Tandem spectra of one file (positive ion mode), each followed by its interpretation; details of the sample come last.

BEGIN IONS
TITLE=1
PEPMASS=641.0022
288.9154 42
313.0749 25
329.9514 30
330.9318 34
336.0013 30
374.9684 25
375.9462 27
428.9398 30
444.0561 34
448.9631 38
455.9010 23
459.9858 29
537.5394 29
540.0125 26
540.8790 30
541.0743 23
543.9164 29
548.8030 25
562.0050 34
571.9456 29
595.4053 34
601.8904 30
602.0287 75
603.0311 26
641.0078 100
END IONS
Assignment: Reads as inorganic or metal-containing ion. Confidence 0.65. Eluted at 1.6 min.

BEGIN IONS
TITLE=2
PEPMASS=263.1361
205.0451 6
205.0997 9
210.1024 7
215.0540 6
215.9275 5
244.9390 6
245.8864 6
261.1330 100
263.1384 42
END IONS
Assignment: Ion formula probably C12H20N2NaO3+. Another ion of the same compound would help confirm this. Eluted at 1.8 min.

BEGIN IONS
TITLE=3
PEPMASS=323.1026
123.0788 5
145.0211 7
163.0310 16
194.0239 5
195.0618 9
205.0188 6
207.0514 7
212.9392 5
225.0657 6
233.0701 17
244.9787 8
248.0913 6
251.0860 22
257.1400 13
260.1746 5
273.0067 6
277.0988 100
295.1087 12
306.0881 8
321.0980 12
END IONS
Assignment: Ion formula probably C18H15N2O4+. A better scan would help confirm this. Eluted at 1.8 min.

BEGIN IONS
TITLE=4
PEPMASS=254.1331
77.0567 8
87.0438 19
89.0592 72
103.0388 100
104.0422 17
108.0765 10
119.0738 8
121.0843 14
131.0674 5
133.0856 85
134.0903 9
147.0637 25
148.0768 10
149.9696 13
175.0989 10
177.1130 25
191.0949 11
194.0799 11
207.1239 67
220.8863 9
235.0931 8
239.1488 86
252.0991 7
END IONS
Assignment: Fragments with one fitting formula: 103.0388 C4H7O3+, 89.0592 C4H9O2+, 87.0438 C4H7O2+. Often a marker: 89.0592 (polyethylene glycol unit); isomers are possible. Formula: undetermined. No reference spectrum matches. Eluted at 1.8 min.

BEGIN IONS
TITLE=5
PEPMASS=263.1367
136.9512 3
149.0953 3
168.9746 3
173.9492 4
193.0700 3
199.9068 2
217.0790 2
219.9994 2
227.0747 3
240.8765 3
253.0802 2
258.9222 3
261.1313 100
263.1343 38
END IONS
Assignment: Ion formula probably C12H20N2NaO3+. Another ion of the same compound would help confirm this. Eluted at 1.8 min.

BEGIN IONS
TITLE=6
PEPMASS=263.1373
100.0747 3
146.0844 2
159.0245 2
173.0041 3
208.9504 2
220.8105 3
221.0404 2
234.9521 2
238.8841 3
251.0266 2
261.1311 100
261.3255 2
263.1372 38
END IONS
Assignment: Ion formula probably C12H20N2NaO3+. Another ion of the same compound would help confirm this. Eluted at 1.8 min.

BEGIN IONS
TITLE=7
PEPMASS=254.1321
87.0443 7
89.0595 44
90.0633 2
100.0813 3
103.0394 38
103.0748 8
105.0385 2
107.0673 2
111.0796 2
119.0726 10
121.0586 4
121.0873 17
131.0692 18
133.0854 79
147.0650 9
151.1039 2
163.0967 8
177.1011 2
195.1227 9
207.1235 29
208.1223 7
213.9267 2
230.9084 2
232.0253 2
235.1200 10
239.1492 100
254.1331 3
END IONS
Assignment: Formula: undetermined. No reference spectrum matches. Eluted at 1.8 min.

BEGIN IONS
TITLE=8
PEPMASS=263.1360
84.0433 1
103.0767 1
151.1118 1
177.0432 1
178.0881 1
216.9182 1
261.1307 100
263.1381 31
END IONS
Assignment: Ion formula probably C12H20N2NaO3+. Another ion of the same compound would help confirm this. Eluted at 1.9 min.

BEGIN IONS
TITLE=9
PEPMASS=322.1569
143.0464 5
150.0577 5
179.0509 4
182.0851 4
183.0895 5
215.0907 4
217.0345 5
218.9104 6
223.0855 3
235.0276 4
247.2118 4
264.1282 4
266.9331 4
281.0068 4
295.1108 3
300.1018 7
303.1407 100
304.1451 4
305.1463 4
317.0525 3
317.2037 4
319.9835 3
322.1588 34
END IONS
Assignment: Ion formula probably C19H20N3O2+. A better scan would help confirm this. Eluted at 2.0 min.

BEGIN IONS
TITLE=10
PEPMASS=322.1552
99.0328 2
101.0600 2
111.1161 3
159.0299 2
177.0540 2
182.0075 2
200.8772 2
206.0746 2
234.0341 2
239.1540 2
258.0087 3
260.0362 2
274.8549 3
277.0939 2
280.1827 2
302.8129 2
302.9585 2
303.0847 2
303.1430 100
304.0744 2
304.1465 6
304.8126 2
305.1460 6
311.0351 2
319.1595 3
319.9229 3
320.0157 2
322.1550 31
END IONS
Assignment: Ion formula probably C19H20N3O2+. A better scan would help confirm this. Eluted at 2.0 min.

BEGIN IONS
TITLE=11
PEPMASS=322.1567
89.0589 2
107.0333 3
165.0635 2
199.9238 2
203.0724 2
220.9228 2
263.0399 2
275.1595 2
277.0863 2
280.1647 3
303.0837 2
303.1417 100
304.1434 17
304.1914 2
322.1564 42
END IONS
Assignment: Ion formula probably C19H20N3O2+. A better scan would help confirm this. Eluted at 2.0 min.

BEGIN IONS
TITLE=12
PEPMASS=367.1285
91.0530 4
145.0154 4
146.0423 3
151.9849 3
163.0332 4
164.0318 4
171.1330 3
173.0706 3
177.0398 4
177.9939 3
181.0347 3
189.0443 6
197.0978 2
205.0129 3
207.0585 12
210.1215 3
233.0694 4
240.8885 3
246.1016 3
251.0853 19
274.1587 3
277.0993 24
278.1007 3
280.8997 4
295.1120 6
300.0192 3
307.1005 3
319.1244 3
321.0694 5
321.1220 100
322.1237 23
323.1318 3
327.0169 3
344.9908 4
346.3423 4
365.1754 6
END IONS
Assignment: Ion formula probably C20H19N2O5+. Confidence 0.52. Eluted at 2.2 min.
Annotated peaks: 233.0694 C15H9N2O+; 321.1220 C19H17N2O3+ (loss of CH2O2)

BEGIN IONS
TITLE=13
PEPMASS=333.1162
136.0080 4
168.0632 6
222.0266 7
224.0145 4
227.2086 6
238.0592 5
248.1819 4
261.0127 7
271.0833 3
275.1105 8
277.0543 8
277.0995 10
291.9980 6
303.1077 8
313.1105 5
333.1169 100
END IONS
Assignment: Ion formula probably C12H22NaO9+. A better scan would help confirm this. Eluted at 2.2 min.

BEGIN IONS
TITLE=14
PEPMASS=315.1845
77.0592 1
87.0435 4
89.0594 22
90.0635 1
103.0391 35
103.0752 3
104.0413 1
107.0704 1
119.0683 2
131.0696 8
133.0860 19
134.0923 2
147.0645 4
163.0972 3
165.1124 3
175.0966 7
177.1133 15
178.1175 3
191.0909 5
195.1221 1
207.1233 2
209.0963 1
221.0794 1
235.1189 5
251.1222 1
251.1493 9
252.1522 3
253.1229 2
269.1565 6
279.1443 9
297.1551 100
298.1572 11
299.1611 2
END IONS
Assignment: Likely magnesium adduct ion: MgC15H31O3S+. Confidence 0.50. Eluted at 2.2 min.

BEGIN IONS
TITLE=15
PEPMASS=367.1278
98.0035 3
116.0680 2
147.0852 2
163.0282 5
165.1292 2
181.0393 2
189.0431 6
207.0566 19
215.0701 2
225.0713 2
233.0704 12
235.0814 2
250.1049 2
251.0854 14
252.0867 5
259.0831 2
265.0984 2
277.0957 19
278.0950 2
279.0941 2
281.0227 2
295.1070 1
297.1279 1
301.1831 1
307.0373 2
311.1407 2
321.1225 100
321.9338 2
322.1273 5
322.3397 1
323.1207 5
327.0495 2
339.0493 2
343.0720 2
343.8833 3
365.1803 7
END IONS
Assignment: Ion formula probably C20H19N2O5+. A better scan would help confirm this. Confidence 0.75. Eluted at 2.2 min.
Annotated peaks: 233.0704 C15H9N2O+; 277.0957 C17H13N2O2+ (loss of C3H6O3); 321.1225 C19H17N2O3+ (loss of CH2O2)

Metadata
Species: Homo sapiens
Instrument: maXis impact HD
Method: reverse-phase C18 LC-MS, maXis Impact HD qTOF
Extract: 90% ethanol-water
Material: stool (fecal swab)
Project: American Gut Phase 1 - Metabolomics
MassIVE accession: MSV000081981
